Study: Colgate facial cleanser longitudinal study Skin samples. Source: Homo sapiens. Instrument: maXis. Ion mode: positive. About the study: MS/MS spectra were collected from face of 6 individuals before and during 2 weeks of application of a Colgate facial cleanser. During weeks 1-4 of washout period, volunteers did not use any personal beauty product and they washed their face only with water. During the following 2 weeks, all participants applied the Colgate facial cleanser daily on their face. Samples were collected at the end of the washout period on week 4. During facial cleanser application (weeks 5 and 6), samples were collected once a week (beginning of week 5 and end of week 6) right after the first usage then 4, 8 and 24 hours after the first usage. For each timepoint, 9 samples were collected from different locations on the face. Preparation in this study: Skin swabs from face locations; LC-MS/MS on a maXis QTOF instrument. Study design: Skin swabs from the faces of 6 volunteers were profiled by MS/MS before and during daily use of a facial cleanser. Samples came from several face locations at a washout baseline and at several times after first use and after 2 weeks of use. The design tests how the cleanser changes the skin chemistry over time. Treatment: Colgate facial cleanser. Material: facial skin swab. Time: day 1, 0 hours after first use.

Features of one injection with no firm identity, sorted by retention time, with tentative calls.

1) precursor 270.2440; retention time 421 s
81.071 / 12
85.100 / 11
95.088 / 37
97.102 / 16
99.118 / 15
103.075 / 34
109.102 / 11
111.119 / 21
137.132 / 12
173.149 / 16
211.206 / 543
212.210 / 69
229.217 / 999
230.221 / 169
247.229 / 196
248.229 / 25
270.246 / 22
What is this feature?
Tentative composition C16H32NO2+.
Fragment ions: 211.206 = C14H27O+ (C2H5NO lost); 229.217 = C14H29O2+ (C2H3N lost)

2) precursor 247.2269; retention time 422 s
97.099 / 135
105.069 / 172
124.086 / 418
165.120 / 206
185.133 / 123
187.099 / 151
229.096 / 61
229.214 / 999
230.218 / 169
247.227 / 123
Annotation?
Tentative composition C14H31O3+. This scan alone may not settle the call.

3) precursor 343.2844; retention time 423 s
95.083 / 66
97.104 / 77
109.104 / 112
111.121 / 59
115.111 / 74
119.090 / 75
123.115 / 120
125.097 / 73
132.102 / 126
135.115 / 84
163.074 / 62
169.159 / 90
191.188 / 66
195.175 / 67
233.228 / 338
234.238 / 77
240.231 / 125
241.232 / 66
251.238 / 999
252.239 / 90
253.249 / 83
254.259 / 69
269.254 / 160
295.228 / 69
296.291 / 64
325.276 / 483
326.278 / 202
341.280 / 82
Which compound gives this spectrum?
Likely the lipid MG 17:1 (C20H38O4, [M+H]+).

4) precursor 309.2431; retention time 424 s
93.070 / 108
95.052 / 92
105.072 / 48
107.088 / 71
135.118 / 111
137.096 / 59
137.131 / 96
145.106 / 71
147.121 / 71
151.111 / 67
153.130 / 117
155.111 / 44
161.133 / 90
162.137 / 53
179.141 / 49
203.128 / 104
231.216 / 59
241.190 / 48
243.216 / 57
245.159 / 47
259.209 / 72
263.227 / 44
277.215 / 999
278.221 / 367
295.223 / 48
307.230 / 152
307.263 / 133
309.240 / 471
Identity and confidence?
Tentative composition C19H33O3+.
Fragment ions: 93.070 = C7H9+; 135.118 = C10H15+ (C9H18O3 lost); 137.096 = C9H13O+ (C10H20O2 lost); 151.111 = C10H15O+ (C9H18O2 lost); 161.133 = C12H17+ (C7H16O3 lost); 277.215 = C18H29O2+ (CH4O lost); 309.240 = precursor

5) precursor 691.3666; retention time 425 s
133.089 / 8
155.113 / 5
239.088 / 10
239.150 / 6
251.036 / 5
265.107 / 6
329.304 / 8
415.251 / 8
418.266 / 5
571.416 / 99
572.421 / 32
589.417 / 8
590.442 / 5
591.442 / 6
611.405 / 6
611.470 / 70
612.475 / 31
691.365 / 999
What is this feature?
Tentative composition C35H56NaO12+. This scan alone may not settle the call.

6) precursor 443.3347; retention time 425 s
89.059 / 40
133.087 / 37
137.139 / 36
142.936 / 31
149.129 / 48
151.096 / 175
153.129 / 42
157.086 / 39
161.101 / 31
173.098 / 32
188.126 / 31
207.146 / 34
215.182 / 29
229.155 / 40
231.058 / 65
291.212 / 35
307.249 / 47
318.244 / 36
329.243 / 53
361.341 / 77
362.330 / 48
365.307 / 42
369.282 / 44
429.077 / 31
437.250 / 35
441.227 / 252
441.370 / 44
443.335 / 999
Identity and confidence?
The ion is C23H48NaO6+. Another ion of the same compound would help confirm this.

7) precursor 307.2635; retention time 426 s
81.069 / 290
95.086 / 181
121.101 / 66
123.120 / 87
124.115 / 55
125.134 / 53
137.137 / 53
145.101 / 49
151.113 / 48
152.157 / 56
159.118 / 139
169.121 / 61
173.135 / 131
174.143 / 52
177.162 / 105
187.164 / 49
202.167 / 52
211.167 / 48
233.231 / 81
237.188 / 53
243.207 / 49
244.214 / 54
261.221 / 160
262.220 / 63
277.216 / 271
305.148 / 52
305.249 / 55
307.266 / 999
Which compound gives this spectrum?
Precursor loses C2H6O to 261.221. Formula candidates: C20H35O2+, score 0.78. If right, neutral C20H34O2, [M+H]+. Under C20H35O2+: assigned ions: 277.216 C18H29O2+, 261.221 C18H29O+, 211.167 C13H23O2+, 177.162 C13H21+, 169.121 C10H17O2+, 145.101 C11H13+, 125.134 C9H17+, 121.101 C9H13+, 95.086 C7H11+, 81.069 C6H9+. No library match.

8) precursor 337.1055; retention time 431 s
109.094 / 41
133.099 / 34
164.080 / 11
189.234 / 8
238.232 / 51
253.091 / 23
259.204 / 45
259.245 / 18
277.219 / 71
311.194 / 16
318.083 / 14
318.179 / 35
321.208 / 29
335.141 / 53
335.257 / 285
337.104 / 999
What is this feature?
The ion is C18H18NaO5+. Another ion of the same compound would help confirm this.

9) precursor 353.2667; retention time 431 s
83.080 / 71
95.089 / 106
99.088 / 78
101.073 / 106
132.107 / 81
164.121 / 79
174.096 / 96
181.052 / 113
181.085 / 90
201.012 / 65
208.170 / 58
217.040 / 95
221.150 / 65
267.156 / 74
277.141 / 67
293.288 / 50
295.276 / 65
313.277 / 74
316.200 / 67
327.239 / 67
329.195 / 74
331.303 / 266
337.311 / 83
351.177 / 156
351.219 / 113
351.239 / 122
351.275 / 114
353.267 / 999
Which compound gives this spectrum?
The ion is C19H38NaO4+. Another ion of the same compound would help confirm this. Some main peaks are unassigned, so the spectrum may be mixed.

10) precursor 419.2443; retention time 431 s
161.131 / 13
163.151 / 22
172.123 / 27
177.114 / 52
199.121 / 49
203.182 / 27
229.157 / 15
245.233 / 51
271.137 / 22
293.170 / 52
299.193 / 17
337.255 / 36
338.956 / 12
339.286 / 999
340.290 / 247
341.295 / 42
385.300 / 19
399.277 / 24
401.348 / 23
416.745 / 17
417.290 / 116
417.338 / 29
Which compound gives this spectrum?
Tentative composition C19H40NaO6S+. This scan alone may not settle the call.
Possible structures for C19H40O6S [M+Na]+ (probability): 1,3-bis(6-methylheptoxy)propan-2-yl hydrogen sulfate, CC(C)CCCCCOCC(COCCCCCC(C)C)OS(=O)(=O)O (0.04); 1,3-bis(2-ethylhexoxy)propan-2-yl hydrogen sulfate, CCCCC(CC)COCC(COCC(CC)CCCC)OS(=O)(=O)O (0.03); 2,3-bis(2-ethylhexoxy)propyl hydrogen sulfate, CCCCC(CC)COCC(COS(=O)(=O)O)OCC(CC)CCCC (0.03); not listed (0.90)
Fragment ions: 339.286 = C19H40NaO3+ (SO3 lost)

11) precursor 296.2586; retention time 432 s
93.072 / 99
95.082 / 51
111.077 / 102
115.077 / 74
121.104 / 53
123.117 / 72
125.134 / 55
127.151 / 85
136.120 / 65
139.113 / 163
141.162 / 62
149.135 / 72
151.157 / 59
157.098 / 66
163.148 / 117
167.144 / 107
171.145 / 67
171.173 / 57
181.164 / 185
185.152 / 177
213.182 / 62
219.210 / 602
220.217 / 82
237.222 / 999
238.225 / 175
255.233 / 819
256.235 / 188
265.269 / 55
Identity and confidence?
Tentative composition C18H34NO2+. This scan alone may not settle the call.
Fragment ions: 123.117 = C9H15+ (C9H19NO2 lost); 139.113 = C9H15O+ (C9H19NO lost); 163.148 = C12H19+ (C6H15NO2 lost); 167.144 = C11H19O+ (C7H15NO lost); 171.173 = C11H23O+ (C7H11NO lost); 185.152 = C11H21O2+ (C7H13N lost); 219.210 = C16H27+ (C2H7NO2 lost); 237.222 = C16H29O+ (C2H5NO lost); 255.233 = C16H31O2+ (C2H3N lost)

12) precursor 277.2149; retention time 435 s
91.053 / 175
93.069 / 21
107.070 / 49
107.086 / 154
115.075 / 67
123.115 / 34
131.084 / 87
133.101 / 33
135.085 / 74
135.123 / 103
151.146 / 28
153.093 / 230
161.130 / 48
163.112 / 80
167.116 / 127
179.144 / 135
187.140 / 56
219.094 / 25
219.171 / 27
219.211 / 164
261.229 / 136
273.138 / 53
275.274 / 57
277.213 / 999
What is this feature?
Fragments with one fitting formula: 133.101 C10H13+, 107.086 C8H11+. No formula scored well. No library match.

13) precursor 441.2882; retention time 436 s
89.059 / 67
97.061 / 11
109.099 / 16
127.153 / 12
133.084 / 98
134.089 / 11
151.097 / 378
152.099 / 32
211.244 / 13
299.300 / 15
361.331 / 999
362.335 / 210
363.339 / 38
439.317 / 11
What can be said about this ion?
Ion C21H45O7S+, likely [M+H]+ of C21H44O7S; structure open. This scan alone may not settle the call.
Possible structures for C21H44O7S [M+H]+ (probability): 2-[2-(2-pentadecoxyethoxy)ethoxy]ethyl hydrogen sulfate, CCCCCCCCCCCCCCCOCCOCCOCCOS(=O)(=O)O (0.27); CCCCCCC(CCCC)COCCOCCOCCOCCCS(=O)(=O)O (0.09); not listed (0.64)
Fragment ions: 89.059 = C4H9O2+; 151.097 = C6H15O4+; 361.331 = C21H45O4+ (SO3 lost)

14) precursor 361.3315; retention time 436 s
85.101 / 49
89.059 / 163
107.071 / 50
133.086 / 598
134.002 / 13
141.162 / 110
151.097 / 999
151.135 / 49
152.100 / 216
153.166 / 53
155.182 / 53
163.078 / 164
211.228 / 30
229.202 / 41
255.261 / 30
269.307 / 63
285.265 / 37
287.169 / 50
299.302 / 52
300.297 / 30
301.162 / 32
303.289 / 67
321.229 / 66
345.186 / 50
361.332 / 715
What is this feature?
Tentatively 2-[2-(2-pentadecoxyethoxy)ethoxy]ethanol, CCCCCCCCCCCCCCCOCCOCCOCCO or a related isomer (C21H44O4, [M+H]+). This scan alone may not settle the call.
Possible structures for C21H44O4 [M+H]+ (probability): 2-[2-(2-pentadecoxyethoxy)ethoxy]ethanol, CCCCCCCCCCCCCCCOCCOCCOCCO (0.64); not listed (0.36)
Fragment ions: 85.101 = C6H13+; 107.071 = C4H11O3+; 151.097 = C6H15O4+; 303.289 = C18H39O3+ (C3H6O lost); 361.332 = precursor

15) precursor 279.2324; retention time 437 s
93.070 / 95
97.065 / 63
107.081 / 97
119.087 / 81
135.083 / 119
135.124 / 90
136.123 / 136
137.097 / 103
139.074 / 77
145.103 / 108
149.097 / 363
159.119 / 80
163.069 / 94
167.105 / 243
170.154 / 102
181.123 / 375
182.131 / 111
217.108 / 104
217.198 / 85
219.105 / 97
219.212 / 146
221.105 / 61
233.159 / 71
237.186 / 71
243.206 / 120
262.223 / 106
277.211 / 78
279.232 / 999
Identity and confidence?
Tentative composition C18H31O2+.

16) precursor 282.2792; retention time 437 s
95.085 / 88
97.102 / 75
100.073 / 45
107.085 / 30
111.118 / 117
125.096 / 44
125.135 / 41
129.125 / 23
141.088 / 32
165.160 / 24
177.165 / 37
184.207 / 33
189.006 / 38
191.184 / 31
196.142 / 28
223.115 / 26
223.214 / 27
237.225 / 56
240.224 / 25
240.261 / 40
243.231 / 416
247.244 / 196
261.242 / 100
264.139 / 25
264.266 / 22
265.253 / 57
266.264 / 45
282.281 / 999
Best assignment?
Tentative composition C18H36NO+.

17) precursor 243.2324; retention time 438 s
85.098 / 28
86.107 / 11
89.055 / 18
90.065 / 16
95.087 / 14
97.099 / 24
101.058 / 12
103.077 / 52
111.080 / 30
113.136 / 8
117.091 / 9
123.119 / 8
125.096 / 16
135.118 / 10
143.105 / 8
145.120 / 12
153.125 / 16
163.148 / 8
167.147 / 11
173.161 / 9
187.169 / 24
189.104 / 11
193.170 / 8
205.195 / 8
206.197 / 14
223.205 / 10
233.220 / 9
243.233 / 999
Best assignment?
Ion C15H31O2+, likely [M+H]+ of C15H30O2; structure open.

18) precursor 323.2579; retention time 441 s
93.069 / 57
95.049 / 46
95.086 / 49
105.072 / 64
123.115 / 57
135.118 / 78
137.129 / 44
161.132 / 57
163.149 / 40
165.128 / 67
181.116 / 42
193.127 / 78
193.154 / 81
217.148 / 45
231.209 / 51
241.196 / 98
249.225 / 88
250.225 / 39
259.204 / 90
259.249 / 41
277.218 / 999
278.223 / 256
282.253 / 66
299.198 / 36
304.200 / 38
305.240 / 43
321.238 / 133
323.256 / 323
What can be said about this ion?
Ion C20H35O3+, likely [M+H]+ of C20H34O3; structure open.
Fragment ions: 93.069 = C7H9+; 95.049 = C6H7O+; 95.086 = C7H11+; 135.118 = C10H15+ (C10H20O3 lost); 161.132 = C12H17+ (C8H18O3 lost); 165.128 = C11H17O+ (C9H18O2 lost); 231.209 = C17H27+ (C3H8O3 lost); 241.196 = C18H25+ (C2H10O3 lost); 259.204 = C18H27O+ (C2H8O2 lost); 277.218 = C18H29O2+ (C2H6O lost); 323.256 = precursor

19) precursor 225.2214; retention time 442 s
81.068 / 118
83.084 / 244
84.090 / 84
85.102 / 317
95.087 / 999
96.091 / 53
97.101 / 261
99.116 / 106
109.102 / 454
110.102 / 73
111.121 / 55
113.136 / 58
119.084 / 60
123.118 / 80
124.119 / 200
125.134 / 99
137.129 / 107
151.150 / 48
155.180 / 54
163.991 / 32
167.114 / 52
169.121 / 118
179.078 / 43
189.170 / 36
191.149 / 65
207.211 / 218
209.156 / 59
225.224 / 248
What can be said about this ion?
The ion is C15H29O+. This scan alone may not settle the call.
Fragment ions: 85.102 = C6H13+ (C9H16O lost); 95.087 = C7H11+ (C8H18O lost); 97.101 = C7H13+ (C8H16O lost); 99.116 = C7H15+ (C8H14O lost); 109.102 = C8H13+ (C7H16O lost); 155.180 = C11H23+ (C4H6O lost); 207.211 = C15H27+ (H2O lost)
